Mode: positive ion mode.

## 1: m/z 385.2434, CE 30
59.049  5 (C3H7O+)
70.065  11 (C4H8N+)
72.081  2
86.096  7 (C5H12N+)
87.044  11 (C4H7O2+)
89.060  100
116.071  3
127.087  2
131.070  2
133.086  39
155.081  4 (C7H11N2O2+)
177.112  4
215.139  20 (C10H19N2O3+)
272.160  4
Result: Likely formula C18H32N4O5 ([M+H]+, ion C18H33N4O5+). This scan alone may not settle the call. Estimated probability 0.86. Retention time: 213 s.

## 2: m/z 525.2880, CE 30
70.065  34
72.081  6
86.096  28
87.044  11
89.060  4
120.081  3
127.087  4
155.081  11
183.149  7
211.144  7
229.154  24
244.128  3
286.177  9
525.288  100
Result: Fragments with one fitting formula: 155.081 C7H11N2O2+, 127.087 C6H11N2O+, 120.081 C8H10N+, 89.060 C4H9O2+, 87.044 C4H7O2+, 86.096 C5H12N+, 72.081 C4H10N+, 70.065 C4H8N+. Possible markers: 86.096 (leucine or isoleucine immonium), 70.065 (proline immonium). Formula: undetermined. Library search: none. Retention time: 215 s.

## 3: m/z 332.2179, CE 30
60.044  2
70.065  2
86.096  32 (C5H12N+)
87.055  3
120.081  1
128.107  1
132.102  6 (C6H14NO2+)
173.128  100 (C8H17N2O2+)
174.132  1
201.123  12 (C9H17N2O3+)
219.134  4 (C9H19N2O4+)
245.185  2
Result: Tentatively Ser-Ile-Leu, CCC(C)C(NC(=O)C(N)CO)C(=O)NC(CC(C)C)C(=O)O or a related isomer (C15H29N3O5, [M+H]+). Estimated probability 0.51. Retention time: 216 s.
Structure candidates for C15H29N3O5 [M+H]+, most likely first: Ser-Ile-Ile, CCC(C)C(NC(=O)C(NC(=O)C(N)CO)C(C)CC)C(=O)O, p=0.16; Ser-Ile-Leu, CCC(C)C(NC(=O)C(N)CO)C(=O)NC(CC(C)C)C(=O)O, p=0.10; Ser-Leu-Leu, CC(C)CC(NC(=O)C(CC(C)C)NC(=O)C(N)CO)C(=O)O, p=0.04; Ser-Leu-Ile, CCC(C)C(NC(=O)C(CC(C)C)NC(=O)C(N)CO)C(=O)O, p=0.04; other, p=0.66

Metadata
Source: Lacticaseibacillus casei
Acquired on: Thermo Orbitrap Exploris 120
Material: bacterial cells
Medium: MRS
Treatment: hydrogen peroxide oxidative stress
Time: 2 hours
Genotype: evolved strain
Dose: 1.5 mM
Method: positive ion mode, reversed phase
Title: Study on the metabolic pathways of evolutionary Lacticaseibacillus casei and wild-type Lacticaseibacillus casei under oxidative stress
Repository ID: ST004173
